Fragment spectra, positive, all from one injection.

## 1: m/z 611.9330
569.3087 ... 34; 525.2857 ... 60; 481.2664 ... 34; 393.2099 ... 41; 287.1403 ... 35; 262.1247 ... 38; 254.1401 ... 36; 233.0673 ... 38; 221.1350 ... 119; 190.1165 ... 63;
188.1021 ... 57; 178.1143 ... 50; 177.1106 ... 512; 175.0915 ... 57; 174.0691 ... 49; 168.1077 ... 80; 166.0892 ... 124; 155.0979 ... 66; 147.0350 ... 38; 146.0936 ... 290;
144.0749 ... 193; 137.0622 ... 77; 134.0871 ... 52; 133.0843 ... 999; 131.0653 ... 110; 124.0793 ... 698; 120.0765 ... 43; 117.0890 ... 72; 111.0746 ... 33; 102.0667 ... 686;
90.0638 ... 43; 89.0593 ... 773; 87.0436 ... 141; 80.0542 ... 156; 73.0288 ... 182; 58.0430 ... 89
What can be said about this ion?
By mass alone: 89.0593 C4H9O2+, 87.0436 C4H7O2+. Possible markers: 89.0593 (polyethylene glycol unit). Observed at 297 s.

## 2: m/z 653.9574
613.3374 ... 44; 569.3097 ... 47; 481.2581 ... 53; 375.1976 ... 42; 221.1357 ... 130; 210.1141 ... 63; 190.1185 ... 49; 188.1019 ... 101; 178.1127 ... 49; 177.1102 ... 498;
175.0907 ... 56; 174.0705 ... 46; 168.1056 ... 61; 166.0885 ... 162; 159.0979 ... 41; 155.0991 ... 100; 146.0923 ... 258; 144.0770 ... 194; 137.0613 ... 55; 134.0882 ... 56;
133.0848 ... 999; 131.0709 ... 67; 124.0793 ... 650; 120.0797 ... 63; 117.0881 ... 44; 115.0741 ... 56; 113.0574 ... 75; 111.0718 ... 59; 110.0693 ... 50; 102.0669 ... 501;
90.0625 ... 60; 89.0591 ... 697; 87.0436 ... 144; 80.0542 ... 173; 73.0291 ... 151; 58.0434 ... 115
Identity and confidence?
By mass alone: 120.0797 C8H10N+, 89.0591 C4H9O2+, 87.0436 C4H7O2+. Possible markers: 89.0591 (polyethylene glycol unit). Observed at 298 s.

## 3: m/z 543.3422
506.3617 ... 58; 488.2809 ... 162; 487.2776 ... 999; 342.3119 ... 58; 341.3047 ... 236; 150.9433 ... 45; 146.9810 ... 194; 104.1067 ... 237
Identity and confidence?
Neutral losses: C4H8 to 487.2776. By mass alone: 104.1067 C5H14NO+. Possible markers: 104.1067 (choline). Observed at 400 s.

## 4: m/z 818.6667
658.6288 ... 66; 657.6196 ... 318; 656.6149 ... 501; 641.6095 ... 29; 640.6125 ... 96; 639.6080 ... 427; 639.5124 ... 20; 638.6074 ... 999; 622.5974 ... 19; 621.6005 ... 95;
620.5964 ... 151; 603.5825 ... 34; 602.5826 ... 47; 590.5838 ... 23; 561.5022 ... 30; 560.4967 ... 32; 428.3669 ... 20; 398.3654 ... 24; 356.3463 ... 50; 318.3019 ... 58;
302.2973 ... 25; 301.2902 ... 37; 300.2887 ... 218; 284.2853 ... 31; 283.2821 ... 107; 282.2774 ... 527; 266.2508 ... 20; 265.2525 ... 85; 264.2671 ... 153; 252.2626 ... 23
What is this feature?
Ion formula C46H92NO10+; adduct and structure open. Observed at 572 s.
Annotated peaks: 264.2671: C18H34N+; 282.2774: C18H36NO+; 300.2887: C18H38NO2+; 656.6149: C40H82NO5+ (loss of C6H10O5); 658.6288: C40H84NO5+ (loss of C6H8O5)

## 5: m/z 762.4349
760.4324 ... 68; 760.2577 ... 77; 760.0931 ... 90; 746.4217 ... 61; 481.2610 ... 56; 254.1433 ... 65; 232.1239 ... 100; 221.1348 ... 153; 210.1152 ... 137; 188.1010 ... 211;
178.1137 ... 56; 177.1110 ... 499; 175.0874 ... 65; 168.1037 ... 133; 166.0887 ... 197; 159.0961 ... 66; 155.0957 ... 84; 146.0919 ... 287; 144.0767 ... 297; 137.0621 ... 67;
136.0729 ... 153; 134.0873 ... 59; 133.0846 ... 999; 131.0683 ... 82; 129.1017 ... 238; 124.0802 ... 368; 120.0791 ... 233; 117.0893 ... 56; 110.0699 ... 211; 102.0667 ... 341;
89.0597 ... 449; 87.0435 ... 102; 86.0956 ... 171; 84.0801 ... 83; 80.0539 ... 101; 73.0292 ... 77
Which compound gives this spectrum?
By mass alone: 129.1017 C6H13N2O+, 110.0699 C5H8N3+, 87.0435 C4H7O2+, 86.0956 C5H12N+, 84.0801 C5H10N+. Possible markers: 110.0699 (histidine immonium), 86.0956 (leucine or isoleucine immonium). Observed at 297 s.

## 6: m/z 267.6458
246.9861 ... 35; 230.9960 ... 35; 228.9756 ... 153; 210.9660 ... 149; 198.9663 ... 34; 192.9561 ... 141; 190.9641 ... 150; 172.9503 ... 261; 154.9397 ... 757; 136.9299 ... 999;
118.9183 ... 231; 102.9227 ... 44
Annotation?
Reads as inorganic or metal-containing ion. Observed at 367 s.

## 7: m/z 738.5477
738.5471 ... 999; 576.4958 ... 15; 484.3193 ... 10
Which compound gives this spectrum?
Likely the lipid HexCer 34:1;O3 (C40H77NO9, [M+Na]+). Another ion of the same compound would help confirm this. Observed at 520 s.
Annotated peaks: 484.3193: C24H47NNaO7+; 576.4958: C36H66NO4+ (loss of C4H11NaO5); 738.5471: precursor

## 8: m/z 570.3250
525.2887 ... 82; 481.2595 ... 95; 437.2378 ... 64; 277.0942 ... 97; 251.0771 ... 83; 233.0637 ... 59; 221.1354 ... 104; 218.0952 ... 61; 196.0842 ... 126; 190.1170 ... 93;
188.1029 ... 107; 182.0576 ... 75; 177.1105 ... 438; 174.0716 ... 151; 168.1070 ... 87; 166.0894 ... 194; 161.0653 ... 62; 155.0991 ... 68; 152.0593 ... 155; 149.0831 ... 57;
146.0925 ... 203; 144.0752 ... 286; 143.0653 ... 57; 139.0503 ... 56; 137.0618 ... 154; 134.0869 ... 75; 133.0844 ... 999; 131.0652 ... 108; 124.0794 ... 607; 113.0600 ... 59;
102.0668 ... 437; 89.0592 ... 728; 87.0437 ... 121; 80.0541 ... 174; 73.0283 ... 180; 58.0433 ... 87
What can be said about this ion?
By mass alone: 144.0752 C5H10N3O2+, 89.0592 C4H9O2+, 87.0437 C4H7O2+, 73.0283 C3H5O2+. Possible markers: 89.0592 (polyethylene glycol unit). Observed at 297 s.

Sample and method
Organism or sample type: Homo sapiens
Instrument: impact
Study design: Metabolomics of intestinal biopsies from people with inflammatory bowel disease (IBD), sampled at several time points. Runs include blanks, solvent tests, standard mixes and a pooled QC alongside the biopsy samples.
Sample metadata: clinical group: inflammatory bowel disease; material: intestinal biopsy
MassIVE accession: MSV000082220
